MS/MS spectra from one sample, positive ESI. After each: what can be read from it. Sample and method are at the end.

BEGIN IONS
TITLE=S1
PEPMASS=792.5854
86.0986 3
124.9995 2
146.9822 19
184.0731 100
185.0789 8
307.2979 6 C21H39O+
339.2939 2
587.5377 3
589.5519 3
605.5534 8
606.5558 7 C35H77NO4P+
610.5246 2
611.4534 2
612.4681 2
613.4775 3
733.5115 22
734.5189 8
735.4576 3
735.5229 5
772.5439 3
789.5510 3
790.5619 3
792.5905 17 C46H83NO7P+ (precursor)
END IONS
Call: A weak lead: PC O-38:6, C46H82NO7P, [M+H]+. A better scan would help confirm this. Estimated probability 0.61. Retention 577 s.

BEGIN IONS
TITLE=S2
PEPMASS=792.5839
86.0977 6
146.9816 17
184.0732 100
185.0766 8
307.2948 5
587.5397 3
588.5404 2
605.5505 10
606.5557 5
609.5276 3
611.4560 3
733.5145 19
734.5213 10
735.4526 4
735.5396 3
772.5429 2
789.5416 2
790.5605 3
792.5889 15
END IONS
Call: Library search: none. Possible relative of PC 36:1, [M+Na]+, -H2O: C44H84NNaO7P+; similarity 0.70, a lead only. No formula scored well. Retention 578 s.

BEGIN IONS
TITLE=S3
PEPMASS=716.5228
109.1015 2
184.0724 13
282.2780 29 C18H36NO+
283.2797 7
337.2738 100 C21H37O3+
338.2762 23
339.2789 3
380.2592 4
END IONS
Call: Tentatively CCCCCC=CCC=CCCCCCCCC(=O)OCC(O)COP(=O)(O)OCCNC(=O)CCCCCCCCCCCCCCC or a related isomer (C39H74NO8P, [M+H]+). Estimated probability 0.63. Retention 592 s.
Candidates for C39H74NO8P [M+H]+, with the chance of each: 0.63 CCCCCC=CCC=CCCCCCCCC(=O)OCC(O)COP(=O)(O)OCCNC(=O)CCCCCCCCCCCCCCC; 0.05 CCCCCC=CCC=CCCCCCCCC(=O)OC(CO)COP(=O)(O)OC(CN)C(=O)CCCCCCCCCCCCCCC; 0.32 not listed

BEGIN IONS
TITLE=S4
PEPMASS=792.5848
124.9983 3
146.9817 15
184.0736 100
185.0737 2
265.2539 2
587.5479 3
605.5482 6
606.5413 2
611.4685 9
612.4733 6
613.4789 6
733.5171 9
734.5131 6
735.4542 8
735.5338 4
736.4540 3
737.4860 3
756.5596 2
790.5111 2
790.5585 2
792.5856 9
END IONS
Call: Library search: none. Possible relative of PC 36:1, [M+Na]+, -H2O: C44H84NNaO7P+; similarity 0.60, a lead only. No formula scored well. Retention 610 s.

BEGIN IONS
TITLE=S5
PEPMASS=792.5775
120.9653 5
146.9834 10 C4H4O4P+
184.0733 100
185.0763 9
195.0015 4
226.9495 5
332.2948 5 C22H38NO+
430.2687 29
431.2753 13
481.2334 10
605.5404 4
611.4593 6
733.5085 7
734.5284 6
735.5126 6 C39H76O10P+ (loss of C3H7N)
790.5367 8
792.5775 14 C42H83NO10P+ (precursor)
END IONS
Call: Best ion formula, uncertain: C42H83NO10P+. Estimated probability 0.54. Retention 630 s.

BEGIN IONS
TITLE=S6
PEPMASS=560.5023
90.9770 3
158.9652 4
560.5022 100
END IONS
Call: Ion formula C34H67NNaO3+; adduct and structure open. Another ion of the same compound would help confirm this. Retention 680 s.

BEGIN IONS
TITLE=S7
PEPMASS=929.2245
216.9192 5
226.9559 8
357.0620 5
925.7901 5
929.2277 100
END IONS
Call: Reads as siloxane background ion. A better scan would help confirm this. Estimated probability 0.93. Retention 681 s.

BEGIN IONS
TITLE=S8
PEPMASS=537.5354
281.2937 14 C18H37N2+
282.2789 100 C18H36NO+
283.2807 25
284.2900 2
299.3052 20 C18H39N2O+
300.3094 6
537.5355 4 C34H69N2O2+ (precursor)
END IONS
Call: Tentatively N-[2-(hexadecanoylamino)ethyl]hexadecanamide, CCCCCCCCCCCCCCCC(=O)NCCNC(=O)CCCCCCCCCCCCCCC or a related isomer (C34H68N2O2, [M+H]+). Likely class: Fatty Acyls. Estimated probability 0.68. Retention 715 s.
Candidates for C34H68N2O2 [M+H]+, with the chance of each: 0.68 N-[2-(hexadecanoylamino)ethyl]hexadecanamide, CCCCCCCCCCCCCCCC(=O)NCCNC(=O)CCCCCCCCCCCCCCC; 0.32 not listed

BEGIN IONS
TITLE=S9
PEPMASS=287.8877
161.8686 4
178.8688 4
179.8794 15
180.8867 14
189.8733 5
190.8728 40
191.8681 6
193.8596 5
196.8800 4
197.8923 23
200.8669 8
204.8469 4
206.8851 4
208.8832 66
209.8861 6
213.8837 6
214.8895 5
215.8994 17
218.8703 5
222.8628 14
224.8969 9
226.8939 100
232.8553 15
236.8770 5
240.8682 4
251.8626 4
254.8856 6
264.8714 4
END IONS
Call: Reads as inorganic or metal-containing ion. Estimated probability 0.80. Retention 800 s.

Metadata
Source given for the study: food metagenome
Instrument: maXis
Material: beef
Method: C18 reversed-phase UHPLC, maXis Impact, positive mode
Extract: ethanol
Project: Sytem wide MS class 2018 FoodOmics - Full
